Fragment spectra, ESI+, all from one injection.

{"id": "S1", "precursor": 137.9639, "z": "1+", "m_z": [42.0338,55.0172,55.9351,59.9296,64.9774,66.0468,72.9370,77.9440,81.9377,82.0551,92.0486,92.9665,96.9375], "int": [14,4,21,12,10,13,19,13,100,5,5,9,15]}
Reads as inorganic or metal-containing ion. (p = 0.80).

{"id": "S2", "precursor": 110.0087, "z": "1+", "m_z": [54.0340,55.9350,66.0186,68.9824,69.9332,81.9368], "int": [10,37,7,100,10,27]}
Reads as inorganic or metal-containing ion. (p = 0.80).

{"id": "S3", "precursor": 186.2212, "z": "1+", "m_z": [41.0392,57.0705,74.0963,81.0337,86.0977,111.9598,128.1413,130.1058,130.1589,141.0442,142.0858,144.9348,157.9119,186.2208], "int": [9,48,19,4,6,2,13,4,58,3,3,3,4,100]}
Ion formula probably C12H28N+. The call may need more than this one scan. (p = 0.84).
Fragment ions: 186.2208 = C12H28N+ precursor; 130.1589 = C8H20N+ (loss of C4H8); 74.0963 = C4H12N+ (loss of C8H16); 57.0705 = C4H9+ (loss of C8H19N); 41.0392 = C3H5+ (loss of C9H23N)

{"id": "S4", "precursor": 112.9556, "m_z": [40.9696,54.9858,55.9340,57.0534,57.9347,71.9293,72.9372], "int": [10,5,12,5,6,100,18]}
Reads as inorganic or metal-containing ion. (p = 0.80).

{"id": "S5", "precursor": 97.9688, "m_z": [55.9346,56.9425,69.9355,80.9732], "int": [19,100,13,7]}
Reads as inorganic or metal-containing ion. (p = 0.80).

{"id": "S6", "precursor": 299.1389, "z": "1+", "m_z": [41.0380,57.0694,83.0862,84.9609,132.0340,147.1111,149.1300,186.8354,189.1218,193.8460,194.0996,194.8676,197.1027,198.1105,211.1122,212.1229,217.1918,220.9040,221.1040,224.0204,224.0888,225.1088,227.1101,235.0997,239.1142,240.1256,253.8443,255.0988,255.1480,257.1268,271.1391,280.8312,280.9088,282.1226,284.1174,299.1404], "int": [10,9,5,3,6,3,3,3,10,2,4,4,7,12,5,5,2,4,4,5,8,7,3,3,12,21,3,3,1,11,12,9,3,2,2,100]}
Ion C17H19N2O3+, likely [M+H]+ of C17H18N2O3; structure open.

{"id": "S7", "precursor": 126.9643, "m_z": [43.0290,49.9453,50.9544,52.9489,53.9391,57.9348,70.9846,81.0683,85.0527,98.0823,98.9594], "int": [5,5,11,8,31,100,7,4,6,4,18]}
Reads as inorganic or metal-containing ion. (p = 0.80).

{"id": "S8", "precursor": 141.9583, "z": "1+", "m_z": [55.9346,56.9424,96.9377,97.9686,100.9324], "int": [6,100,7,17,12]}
Reads as inorganic or metal-containing ion. (p = 0.80).

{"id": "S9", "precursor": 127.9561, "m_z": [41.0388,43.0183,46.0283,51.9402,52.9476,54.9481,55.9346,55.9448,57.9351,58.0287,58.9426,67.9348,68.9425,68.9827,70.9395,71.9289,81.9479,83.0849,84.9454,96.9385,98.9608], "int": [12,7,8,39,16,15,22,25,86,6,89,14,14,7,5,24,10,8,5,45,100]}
Reads as inorganic or metal-containing ion. (p = 0.80).

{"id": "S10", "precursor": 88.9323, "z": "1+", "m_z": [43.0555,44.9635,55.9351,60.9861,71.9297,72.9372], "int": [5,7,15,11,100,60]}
Reads as inorganic or metal-containing ion. (p = 0.80).

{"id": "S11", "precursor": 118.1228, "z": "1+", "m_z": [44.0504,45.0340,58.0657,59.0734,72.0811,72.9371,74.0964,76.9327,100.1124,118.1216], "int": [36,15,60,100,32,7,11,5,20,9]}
[M+H]+ of C6H15NO, probably N,N-Diethylethanolamine, CCN(CC)CCO. (p = 0.80).
Candidates for C6H15NO [M+H]+, with the chance of each: N,N-Diethylethanolamine, CCN(CC)CCO 80%; other 20%
Fragment ions: 118.1216 = C6H16NO+ precursor; 100.1124 = C6H14N+ (loss of H2O); 74.0964 = C4H12N+ (loss of C2H4O); 72.0811 = C4H10N+ (loss of C2H6O); 58.0657 = C3H8N+ (loss of C3H8O); 45.0340 = C2H5O+ (loss of C4H11N); 44.0504 = C2H6N+ (loss of C4H10O)

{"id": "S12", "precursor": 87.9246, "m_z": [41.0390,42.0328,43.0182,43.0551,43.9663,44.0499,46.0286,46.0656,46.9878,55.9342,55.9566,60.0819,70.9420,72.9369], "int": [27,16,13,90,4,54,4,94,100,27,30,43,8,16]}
Unknown.

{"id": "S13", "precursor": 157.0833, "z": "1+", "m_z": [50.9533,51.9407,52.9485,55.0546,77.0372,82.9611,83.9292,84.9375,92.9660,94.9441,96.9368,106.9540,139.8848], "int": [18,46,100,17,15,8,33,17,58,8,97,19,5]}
Reads as inorganic or metal-containing ion. (p = 0.80).

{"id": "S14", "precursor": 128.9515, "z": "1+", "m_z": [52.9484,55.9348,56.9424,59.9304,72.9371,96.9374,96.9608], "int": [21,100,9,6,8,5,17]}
Reads as inorganic or metal-containing ion. (p = 0.80).

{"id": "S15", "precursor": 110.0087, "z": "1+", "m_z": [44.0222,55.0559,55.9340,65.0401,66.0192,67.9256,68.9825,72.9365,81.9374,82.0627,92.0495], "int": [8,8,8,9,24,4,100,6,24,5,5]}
Reads as inorganic or metal-containing ion. (p = 0.80).

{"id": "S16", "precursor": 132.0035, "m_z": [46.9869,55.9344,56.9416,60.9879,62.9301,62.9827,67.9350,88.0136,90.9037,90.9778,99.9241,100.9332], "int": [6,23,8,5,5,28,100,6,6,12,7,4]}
Reads as inorganic or metal-containing ion. (p = 0.80).

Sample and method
Species: Homo sapiens
MS platform: 6545 Q-TOF LC/MS
Study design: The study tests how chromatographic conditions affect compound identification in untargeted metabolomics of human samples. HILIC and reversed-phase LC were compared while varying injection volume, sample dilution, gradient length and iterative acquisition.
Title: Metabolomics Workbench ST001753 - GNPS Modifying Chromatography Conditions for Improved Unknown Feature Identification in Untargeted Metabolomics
